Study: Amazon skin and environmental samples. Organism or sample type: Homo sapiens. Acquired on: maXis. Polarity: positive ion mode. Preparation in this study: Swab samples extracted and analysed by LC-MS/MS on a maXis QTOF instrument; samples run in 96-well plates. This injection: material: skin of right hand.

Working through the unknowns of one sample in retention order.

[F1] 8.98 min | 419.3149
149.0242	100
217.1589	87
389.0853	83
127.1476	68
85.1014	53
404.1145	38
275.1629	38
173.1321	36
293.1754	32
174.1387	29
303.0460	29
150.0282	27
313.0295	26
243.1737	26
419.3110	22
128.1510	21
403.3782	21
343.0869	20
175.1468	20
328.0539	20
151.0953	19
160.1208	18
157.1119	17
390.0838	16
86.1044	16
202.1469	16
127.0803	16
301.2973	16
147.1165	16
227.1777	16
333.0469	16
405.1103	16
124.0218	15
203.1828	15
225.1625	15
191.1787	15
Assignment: Tentative composition C26H43O4+.

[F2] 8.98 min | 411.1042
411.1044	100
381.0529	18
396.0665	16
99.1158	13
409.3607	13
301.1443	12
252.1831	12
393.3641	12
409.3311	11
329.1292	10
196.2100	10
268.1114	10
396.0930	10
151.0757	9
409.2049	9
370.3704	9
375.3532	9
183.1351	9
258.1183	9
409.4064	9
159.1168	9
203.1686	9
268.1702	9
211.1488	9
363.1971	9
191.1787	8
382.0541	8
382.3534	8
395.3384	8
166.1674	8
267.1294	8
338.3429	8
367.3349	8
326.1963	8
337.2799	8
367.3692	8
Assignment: Tentative composition C20H20NaO8+. This ion alone may not settle the call.

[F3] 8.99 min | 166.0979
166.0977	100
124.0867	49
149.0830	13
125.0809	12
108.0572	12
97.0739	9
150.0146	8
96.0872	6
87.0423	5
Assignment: Likely formula C8H11N3O ([M+H]+, ion C8H12N3O+). A better scan would help confirm this. Estimated probability 0.79.
Candidates for C8H11N3O [M+H]+, with the chance of each: N-(2,5-dimethylpyrimidin-4-yl)acetamide, CC(=O)Nc1nc(C)ncc1C (in silico) 6% | N-(4,6-dimethylpyrimidin-2-yl)acetamide, CC(=O)Nc1nc(C)cc(C)n1 4% | other 90%
Peak assignments: 166.0977 C8H12N3O+ precursor | 124.0867 C6H10N3+ | 108.0572 C7H8O+•

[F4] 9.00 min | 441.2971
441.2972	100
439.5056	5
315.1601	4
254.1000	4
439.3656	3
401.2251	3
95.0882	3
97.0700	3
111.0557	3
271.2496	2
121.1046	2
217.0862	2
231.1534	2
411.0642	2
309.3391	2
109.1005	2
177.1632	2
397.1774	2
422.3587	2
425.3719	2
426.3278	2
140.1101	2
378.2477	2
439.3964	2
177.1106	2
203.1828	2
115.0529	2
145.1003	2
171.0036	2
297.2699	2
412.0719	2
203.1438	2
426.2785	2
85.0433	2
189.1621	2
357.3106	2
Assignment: Tentative composition C26H42NaO4+. A better scan would help confirm this.

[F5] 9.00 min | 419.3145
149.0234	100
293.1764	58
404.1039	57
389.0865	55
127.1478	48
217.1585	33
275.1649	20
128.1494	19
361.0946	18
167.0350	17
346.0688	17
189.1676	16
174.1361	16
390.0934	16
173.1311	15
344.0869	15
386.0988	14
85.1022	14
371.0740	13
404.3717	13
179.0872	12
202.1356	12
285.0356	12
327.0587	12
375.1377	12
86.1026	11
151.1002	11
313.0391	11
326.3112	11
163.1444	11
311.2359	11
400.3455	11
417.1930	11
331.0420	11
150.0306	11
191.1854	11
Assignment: Tentative composition C26H43O4+.

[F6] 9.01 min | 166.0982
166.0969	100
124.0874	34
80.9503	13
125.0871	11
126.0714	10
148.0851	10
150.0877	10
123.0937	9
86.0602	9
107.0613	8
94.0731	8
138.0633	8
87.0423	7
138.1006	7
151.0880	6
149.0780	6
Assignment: Tentative composition C8H12N3O+. A better scan would help confirm this.

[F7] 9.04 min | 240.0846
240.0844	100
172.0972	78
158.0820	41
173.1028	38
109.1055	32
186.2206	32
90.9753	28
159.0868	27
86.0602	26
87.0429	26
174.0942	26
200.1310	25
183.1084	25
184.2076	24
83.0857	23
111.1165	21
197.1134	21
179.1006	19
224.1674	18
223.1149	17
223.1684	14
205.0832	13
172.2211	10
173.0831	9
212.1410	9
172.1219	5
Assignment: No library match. No confident formula. Small ions: 158.0820 C7H12NO3+, 86.0602 C4H8NO+, 83.0857 C6H11+.

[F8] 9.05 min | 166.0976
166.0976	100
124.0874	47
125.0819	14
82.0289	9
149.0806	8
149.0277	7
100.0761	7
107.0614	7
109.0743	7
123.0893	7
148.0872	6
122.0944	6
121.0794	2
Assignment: Likely formula C8H11N3O ([M+H]+, ion C8H12N3O+). A better scan would help confirm this. Estimated probability 0.88.
Candidates for C8H11N3O [M+H]+, with the chance of each: N-(2,5-dimethylpyrimidin-4-yl)acetamide, CC(=O)Nc1nc(C)ncc1C (in silico) 7% | N-(4,6-dimethylpyrimidin-2-yl)acetamide, CC(=O)Nc1nc(C)cc(C)n1 5% | other 88%
Peak assignments: 166.0976 C8H12N3O+ precursor | 148.0872 C8H10N3+ | 124.0874 C6H10N3+ | 107.0614 C6H7N2+ | 100.0761 C5H10NO+ | 82.0289 C4H4NO+
